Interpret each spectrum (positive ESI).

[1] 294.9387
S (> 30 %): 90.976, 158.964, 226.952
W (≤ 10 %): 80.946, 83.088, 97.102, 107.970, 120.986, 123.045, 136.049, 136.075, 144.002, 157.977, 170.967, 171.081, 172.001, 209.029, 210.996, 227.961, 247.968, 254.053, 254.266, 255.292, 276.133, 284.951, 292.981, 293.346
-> Reads as salt cluster ion (C4O4F6Na3+). Retention 13.9 min.

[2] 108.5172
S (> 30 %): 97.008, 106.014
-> Likely inorganic or metal-containing ion. A better scan would help confirm this. Retention 14.0 min.

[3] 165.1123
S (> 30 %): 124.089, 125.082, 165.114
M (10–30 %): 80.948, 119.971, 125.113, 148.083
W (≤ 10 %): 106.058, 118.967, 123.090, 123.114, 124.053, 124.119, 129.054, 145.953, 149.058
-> Tentative composition C8H13N4+. A better scan would help confirm this. Retention 14.1 min.

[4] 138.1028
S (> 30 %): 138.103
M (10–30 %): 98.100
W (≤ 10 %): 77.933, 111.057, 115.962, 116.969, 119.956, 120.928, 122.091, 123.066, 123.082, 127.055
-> Tentative composition C7H12N3+. A better scan would help confirm this. Retention 13.9 min.

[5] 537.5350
S (> 30 %): 282.280 [C18H36NO+], 537.536 [C34H69N2O2+ (precursor)]
M (10–30 %): 281.296 [C18H37N2+], 283.283, 299.307 [C18H39N2O+]
W (≤ 10 %): 284.283, 300.311
-> Tentatively N-[2-(hexadecanoylamino)ethyl]hexadecanamide, CCCCCCCCCCCCCCCC(=O)NCCNC(=O)CCCCCCCCCCCCCCC or a related isomer (C34H68N2O2, [M+H]+). Class: Fatty Acyls. Retention 14.2 min.
Structure candidates for C34H68N2O2 [M+H]+, most likely first: N-[2-(hexadecanoylamino)ethyl]hexadecanamide, CCCCCCCCCCCCCCCC(=O)NCCNC(=O)CCCCCCCCCCCCCCC, p=68%; none of these, p=32%

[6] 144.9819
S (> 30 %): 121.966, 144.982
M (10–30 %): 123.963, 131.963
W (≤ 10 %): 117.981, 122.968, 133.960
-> Likely inorganic or metal-containing ion. Retention 14.2 min.

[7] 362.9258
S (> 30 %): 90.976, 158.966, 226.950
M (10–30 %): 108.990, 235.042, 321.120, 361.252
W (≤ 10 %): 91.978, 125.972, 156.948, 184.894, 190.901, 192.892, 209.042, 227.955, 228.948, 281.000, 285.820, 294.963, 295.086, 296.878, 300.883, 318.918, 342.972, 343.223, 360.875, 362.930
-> Likely inorganic or metal-containing ion. A better scan would help confirm this. Retention 13.9 min.

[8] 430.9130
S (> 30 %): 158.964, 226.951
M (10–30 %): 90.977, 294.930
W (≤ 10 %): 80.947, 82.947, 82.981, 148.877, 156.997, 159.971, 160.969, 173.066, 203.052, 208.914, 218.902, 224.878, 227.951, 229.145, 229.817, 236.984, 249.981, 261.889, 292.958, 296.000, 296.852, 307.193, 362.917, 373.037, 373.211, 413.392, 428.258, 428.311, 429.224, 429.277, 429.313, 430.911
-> Likely inorganic or metal-containing ion. A better scan would help confirm this. Retention 14.2 min.

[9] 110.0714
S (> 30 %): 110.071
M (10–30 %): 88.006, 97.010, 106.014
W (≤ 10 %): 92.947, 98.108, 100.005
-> C5H8N3+; most likely C5H7N3 as [M+H]+. No structure assigned. Retention 14.1 min.

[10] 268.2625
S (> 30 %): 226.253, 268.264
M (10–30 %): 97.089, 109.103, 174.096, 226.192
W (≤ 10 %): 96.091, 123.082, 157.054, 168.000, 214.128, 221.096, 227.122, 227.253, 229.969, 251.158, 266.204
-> The ion is C17H34NO+. A better scan would help confirm this. Retention 13.9 min.

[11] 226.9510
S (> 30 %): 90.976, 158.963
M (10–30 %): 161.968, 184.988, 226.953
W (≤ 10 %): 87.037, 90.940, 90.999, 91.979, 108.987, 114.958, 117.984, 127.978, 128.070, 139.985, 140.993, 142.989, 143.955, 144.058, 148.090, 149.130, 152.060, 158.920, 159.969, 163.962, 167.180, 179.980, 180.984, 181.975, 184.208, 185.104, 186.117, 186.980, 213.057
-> Likely inorganic or metal-containing ion. Retention 13.9 min.

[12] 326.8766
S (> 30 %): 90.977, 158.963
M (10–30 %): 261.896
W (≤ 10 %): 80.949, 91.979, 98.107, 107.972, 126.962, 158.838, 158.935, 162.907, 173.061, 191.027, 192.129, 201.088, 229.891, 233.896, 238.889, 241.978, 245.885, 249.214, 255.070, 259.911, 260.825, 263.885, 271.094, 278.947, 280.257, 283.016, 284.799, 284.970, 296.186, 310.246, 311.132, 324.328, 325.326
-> Likely inorganic or metal-containing ion. A better scan would help confirm this. Retention 13.7 min.

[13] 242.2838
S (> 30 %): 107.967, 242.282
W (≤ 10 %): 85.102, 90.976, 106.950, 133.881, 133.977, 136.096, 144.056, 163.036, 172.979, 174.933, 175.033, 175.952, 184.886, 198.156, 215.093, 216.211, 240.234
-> Tentative composition C16H36N+. Retention 14.1 min.

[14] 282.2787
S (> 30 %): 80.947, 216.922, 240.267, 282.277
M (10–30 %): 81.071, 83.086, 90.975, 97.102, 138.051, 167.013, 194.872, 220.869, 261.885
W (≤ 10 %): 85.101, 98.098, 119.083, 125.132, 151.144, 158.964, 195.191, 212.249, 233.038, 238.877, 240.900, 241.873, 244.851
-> C18H36NO+; most likely C18H35NO as [M+H]+. No structure assigned. Retention 14.2 min.

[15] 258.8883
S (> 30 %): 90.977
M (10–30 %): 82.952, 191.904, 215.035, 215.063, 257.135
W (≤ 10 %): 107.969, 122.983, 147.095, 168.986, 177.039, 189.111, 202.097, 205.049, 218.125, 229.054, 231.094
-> Reads as salt cluster ion (CH5O4Cl2Na3K+). A better scan would help confirm this. Retention 14.3 min.

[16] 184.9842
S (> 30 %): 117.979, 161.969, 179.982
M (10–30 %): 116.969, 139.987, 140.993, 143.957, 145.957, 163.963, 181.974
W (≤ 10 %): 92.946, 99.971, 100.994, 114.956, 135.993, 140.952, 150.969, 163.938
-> Likely inorganic or metal-containing ion. Retention 14.2 min.

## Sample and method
Organism or sample type: Citrus sinensis
MS platform: maXis 4G
Preparation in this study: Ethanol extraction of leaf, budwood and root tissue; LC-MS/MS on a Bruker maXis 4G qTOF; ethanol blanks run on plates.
This injection: disease rating: 1.5; genotype: rootstock Sour Orange; health: Survivor; extract: ethanol; material: Roots; strain: Parson Brown scion; setting: orchard grove
Data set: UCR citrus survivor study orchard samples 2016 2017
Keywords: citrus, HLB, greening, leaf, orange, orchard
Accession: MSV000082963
